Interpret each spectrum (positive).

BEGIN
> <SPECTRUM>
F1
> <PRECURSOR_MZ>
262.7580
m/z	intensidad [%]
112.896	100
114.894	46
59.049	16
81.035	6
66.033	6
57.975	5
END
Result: Likely inorganic or metal-containing ion. A better scan would help confirm this. RT = 1271 s CE 35.

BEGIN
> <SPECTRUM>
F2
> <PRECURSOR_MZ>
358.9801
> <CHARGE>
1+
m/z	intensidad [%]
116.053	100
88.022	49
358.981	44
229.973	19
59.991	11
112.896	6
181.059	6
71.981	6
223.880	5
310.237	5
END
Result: Reads as aluminium adduct ion (AlC15H8O7S+). RT = 1276 s CE 35.

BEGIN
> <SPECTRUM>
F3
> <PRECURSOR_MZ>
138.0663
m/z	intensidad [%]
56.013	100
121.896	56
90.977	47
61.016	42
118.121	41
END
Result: Ion C6H8N3O+, likely [M+H]+ of C6H7N3O; structure open. Much of the strong signal is not assigned to this ion. RT = 1268 s CE 35.

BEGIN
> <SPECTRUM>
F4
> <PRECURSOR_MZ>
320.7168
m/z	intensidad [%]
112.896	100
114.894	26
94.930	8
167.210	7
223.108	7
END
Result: Likely inorganic or metal-containing ion. A better scan would help confirm this. RT = 1268 s CE 35.

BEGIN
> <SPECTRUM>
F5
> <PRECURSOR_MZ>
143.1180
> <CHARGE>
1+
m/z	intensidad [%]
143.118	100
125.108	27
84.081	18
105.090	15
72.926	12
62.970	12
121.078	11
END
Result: Fragments: 125.108 C7H13N2+, 84.081 C5H10N+. Ion formula C7H15N2O+; adduct and structure open. RT = 1272 s CE 35.

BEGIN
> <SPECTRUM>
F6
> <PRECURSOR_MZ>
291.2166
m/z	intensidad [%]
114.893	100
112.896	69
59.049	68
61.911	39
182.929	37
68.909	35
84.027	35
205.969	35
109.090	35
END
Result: Tentative composition C15H31O5+. A better scan would help confirm this. Much of the strong signal is not assigned to this ion. RT = 1274 s CE 35.

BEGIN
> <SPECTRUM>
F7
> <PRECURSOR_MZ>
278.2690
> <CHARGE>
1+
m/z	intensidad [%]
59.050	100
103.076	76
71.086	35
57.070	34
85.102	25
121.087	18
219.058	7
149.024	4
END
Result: Main product ions: 121.087 C5H13O3+, 103.076 C5H11O2+, 85.102 C6H13+, 71.086 C5H11+, 59.050 C3H7O+, 57.070 C4H9+. [M+NH4]+ of C15H32O3; a weak lead is 1-[2-(2-methoxyethoxy)ethoxy]decane, CCCCCCCCCCOCCOCCOC or something close to it. Likely class: Organooxygen compounds. RT = 1276 s CE 35.
Candidates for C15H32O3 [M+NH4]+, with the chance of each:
  0.52 1-[2-(2-methoxyethoxy)ethoxy]decane, CCCCCCCCCCOCCOCCOC
  0.04 2-(1-decoxypropan-2-yloxy)ethanol, CCCCCCCCCCOCC(C)OCCO
  0.44 other

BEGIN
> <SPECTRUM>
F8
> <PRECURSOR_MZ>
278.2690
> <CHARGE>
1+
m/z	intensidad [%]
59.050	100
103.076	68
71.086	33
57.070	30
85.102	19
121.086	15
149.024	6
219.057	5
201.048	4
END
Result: Peaks explained: 103.076 C5H11O2+, 71.086 C5H11+, 59.050 C3H7O+, 57.070 C4H9+. [M+NH4]+ of C15H32O3; a weak lead is 1-[2-(2-methoxyethoxy)ethoxy]decane, CCCCCCCCCCOCCOCCOC or something close to it. Likely class: Organooxygen compounds. RT = 1270 s CE 35.
Candidates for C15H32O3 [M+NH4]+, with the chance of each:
  0.52 1-[2-(2-methoxyethoxy)ethoxy]decane, CCCCCCCCCCOCCOCCOC
  0.04 2-(1-decoxypropan-2-yloxy)ethanol, CCCCCCCCCCOCC(C)OCCO
  0.44 other

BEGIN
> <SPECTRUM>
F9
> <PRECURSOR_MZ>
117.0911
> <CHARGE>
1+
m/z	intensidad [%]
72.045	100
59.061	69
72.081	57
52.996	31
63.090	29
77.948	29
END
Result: Tentative composition C6H13O2+. Much of the strong signal is not assigned to this ion. RT = 1267 s CE 35.

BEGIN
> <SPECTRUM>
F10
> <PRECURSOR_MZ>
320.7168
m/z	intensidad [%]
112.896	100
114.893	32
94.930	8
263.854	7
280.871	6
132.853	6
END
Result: Likely inorganic or metal-containing ion. A better scan would help confirm this. RT = 1274 s CE 35.

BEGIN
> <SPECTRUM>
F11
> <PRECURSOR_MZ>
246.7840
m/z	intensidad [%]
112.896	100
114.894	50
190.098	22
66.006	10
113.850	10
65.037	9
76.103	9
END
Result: Likely inorganic or metal-containing ion. A better scan would help confirm this. RT = 1274 s CE 35.

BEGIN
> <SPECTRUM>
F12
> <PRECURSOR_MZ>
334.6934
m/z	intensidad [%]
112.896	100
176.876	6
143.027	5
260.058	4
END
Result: Likely inorganic or metal-containing ion. RT = 1268 s CE 35.

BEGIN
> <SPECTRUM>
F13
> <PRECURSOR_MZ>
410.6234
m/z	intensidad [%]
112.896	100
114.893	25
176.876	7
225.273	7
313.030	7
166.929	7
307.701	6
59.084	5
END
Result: Likely inorganic or metal-containing ion. A better scan would help confirm this. RT = 1274 s CE 35.

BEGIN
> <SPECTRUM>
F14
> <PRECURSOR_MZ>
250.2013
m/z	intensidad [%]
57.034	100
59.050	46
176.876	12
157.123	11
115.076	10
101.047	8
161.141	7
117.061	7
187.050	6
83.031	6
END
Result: Peaks explained: 59.050 C3H7O+, 57.034 C3H5O+. Tentative composition C12H28NO4+. RT = 1273 s CE 35.
Candidates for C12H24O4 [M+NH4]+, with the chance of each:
  0.31 C=CCOCC(C)OCC(C)OCC(C)O
  0.05 2-[2-(2-prop-2-enoxypropoxy)propoxy]propan-1-ol, C=CCOC(C)COC(C)COC(C)CO
  0.64 other

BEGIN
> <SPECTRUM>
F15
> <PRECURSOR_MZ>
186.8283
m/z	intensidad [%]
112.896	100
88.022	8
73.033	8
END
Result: Likely inorganic or metal-containing ion. A better scan would help confirm this. RT = 1267 s CE 35.

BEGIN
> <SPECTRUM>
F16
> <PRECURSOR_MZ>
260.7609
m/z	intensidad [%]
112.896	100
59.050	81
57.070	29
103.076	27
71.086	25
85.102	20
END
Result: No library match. No confident formula. The spectrum may be mixed. RT = 1272 s CE 35.

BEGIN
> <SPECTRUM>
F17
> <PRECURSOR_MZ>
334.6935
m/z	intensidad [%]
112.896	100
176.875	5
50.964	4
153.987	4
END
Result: Likely inorganic or metal-containing ion. A better scan would help confirm this. RT = 1273 s CE 35.

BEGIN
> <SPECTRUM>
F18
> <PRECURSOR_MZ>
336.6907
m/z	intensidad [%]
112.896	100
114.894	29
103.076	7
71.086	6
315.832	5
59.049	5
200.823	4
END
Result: Likely inorganic or metal-containing ion. RT = 1271 s CE 35.

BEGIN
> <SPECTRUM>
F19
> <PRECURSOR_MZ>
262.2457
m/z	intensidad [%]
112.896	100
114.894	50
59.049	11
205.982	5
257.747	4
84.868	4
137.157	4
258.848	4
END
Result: Ion formula C15H33O3+; adduct and structure open. The selected precursor is its M+1 isotope peak. The spectrum may be mixed. RT = 1268 s CE 35.

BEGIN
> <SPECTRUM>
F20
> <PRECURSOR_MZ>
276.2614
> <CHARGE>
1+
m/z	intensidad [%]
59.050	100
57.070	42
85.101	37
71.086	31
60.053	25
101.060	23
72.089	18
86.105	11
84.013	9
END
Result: Ion C16H35O3+, likely [M+H]+ of C16H34O3; structure open. The selected precursor is its M+1 isotope peak. RT = 1270 s CE 35.

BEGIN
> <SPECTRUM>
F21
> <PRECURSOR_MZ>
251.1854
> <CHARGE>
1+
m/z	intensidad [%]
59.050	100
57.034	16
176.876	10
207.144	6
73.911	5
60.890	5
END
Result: [M+H]+ of C12H26O5; best candidate, uncertain: Tetrapropylene glycol, CC(O)COC(C)COC(C)COC(C)CO. Likely class: Organooxygen compounds. RT = 1276 s CE 35.
Candidates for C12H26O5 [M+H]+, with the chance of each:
  0.53 Tetrapropylene glycol, CC(O)COC(C)COC(C)COC(C)CO
  0.06 CC(O)COC(C)COCC(C)OCC(C)O
  0.05 1-[2-[2-(2-hydroxypropoxy)propoxy]propoxy]propan-2-ol, CC(O)COCC(C)OCC(C)OCC(C)O
  0.05 CC(O)COCC(C)OC(C)COCC(C)O
  0.05 3-[3-[3-(3-hydroxypropoxy)propoxy]propoxy]propan-1-ol, OCCCOCCCOCCCOCCCO
  0.26 other

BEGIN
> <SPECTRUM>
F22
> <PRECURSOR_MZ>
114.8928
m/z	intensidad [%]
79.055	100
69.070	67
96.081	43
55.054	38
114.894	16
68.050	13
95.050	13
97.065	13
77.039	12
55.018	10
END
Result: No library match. No confident formula. RT = 1270 s CE 35.

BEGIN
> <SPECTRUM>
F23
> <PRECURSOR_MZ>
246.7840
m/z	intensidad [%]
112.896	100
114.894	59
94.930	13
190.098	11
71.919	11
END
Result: Likely inorganic or metal-containing ion. A better scan would help confirm this. RT = 1269 s CE 35.

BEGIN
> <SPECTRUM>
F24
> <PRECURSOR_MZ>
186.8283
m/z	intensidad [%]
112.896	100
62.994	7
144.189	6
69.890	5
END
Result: Likely inorganic or metal-containing ion. RT = 1274 s CE 35.

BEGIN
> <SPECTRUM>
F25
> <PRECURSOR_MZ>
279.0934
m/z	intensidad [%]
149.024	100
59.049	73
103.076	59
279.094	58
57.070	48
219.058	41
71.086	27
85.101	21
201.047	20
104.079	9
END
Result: Tentative composition C18H16OP+. The spectrum may be mixed. RT = 1272 s CE 35.

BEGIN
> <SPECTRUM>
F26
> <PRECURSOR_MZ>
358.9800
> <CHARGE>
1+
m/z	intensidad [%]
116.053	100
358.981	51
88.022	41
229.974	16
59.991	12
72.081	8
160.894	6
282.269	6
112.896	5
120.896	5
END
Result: Reads as aluminium adduct ion (AlC15H8O7S+). RT = 1271 s CE 35.

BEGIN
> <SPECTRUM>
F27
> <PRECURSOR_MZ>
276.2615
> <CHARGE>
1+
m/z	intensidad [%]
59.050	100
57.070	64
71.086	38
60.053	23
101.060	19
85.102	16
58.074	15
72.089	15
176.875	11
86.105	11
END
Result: Ion C16H35O3+, likely [M+H]+ of C16H34O3; structure open. The selected precursor is its M+1 isotope peak. RT = 1275 s CE 35.

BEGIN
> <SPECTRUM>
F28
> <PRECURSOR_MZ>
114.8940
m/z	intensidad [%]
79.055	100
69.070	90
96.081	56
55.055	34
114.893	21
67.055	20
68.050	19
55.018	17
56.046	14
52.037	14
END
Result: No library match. No confident formula. The spectrum may be mixed. RT = 1273 s CE 35.

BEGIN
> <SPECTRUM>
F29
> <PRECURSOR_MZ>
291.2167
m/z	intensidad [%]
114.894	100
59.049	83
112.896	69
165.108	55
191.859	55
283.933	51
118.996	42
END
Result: Tentative composition C15H31O5+. A better scan would help confirm this. Much of the strong signal is not assigned to this ion. RT = 1269 s CE 35.

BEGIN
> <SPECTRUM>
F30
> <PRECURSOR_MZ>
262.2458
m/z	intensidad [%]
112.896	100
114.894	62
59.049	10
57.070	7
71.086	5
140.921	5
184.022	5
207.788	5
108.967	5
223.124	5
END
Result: Ion formula C15H33O3+; adduct and structure open. The selected precursor is its M+1 isotope peak. The spectrum may be mixed. RT = 1272 s CE 35.

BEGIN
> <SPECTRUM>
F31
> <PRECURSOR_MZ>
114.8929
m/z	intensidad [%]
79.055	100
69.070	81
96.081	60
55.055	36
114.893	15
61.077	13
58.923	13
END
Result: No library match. No confident formula. RT = 1276 s CE 35.

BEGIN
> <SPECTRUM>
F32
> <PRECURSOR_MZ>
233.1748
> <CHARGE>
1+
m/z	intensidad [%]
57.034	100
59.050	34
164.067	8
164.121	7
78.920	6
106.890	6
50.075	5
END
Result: Main product ions: 59.050 C3H7O+, 57.034 C3H5O+. Tentative composition C12H25O4+. RT = 1275 s CE 35.
Candidates, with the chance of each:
  0.06 3-[3-(3-prop-2-enoxypropoxy)propoxy]propan-1-ol, C=CCOCCCOCCCOCCCO as [M+H]+
  0.05 Tetrapropylene glycol, CC(O)COC(C)COC(C)COC(C)CO as [M+H-H2O]+
  0.04 CC=COC(C)COCC(C)OCC(C)O as [M+H]+ (in silico)
  0.85 other

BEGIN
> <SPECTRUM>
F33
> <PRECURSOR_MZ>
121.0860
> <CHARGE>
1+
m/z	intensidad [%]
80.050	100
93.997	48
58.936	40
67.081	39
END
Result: Tentative composition C5H13O3+. Much of the strong signal is not assigned to this ion. RT = 1267 s CE 35.

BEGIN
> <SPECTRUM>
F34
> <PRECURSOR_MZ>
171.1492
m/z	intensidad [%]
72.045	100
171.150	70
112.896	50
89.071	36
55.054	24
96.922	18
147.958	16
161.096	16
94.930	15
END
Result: Fragments: 89.071 C3H9N2O+, 72.045 C3H6NO+, 55.054 C4H7+. [M+H]+ of C9H18N2O; best candidate, uncertain: 3-Cyclohexyl-1,1-dimethylurea, CN(C)C(=O)NC1CCCCC1. RT = 1272 s CE 35.
Candidates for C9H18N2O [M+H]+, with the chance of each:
  0.59 3-Cyclohexyl-1,1-dimethylurea, CN(C)C(=O)NC1CCCCC1
  0.05 N,N,4,4,6-pentamethyl-5,6-dihydro-1,3-oxazin-2-amine, CC1CC(C)(C)N=C(N(C)C)O1
  0.36 other

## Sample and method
Source: Vibrio cholerae
MS platform: Thermo Fusion Orbitrap
Study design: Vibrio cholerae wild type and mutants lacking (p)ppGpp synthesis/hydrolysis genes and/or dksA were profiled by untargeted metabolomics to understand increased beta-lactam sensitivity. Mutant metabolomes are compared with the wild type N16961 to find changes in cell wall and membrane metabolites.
Run details: strain: N16961 background; material: bacterial cells; method: hilic pos; sample source: Bacterial origin; factor: mutanat
Study: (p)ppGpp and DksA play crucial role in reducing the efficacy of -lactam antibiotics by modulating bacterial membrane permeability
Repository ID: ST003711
